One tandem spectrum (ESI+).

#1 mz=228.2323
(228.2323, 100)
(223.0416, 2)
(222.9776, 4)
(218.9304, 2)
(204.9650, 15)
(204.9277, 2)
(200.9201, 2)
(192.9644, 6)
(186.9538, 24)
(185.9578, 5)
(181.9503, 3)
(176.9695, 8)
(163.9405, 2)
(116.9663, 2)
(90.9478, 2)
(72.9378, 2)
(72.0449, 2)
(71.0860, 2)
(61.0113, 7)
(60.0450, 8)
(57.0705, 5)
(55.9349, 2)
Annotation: C14H30NO+; most likely C14H29NO as [M+H]+. No structure assigned. Observed at 1.6 min.

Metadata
Instrument: Q Exactive HF
Study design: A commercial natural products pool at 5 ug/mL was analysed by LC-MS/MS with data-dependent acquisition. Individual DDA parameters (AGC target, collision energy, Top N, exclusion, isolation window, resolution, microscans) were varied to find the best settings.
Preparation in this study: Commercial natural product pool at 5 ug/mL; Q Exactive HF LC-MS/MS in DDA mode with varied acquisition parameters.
Dose: 5 ug/mL
Method: DDA, AGC target 5E5
Material: commercial natural products pool
Title: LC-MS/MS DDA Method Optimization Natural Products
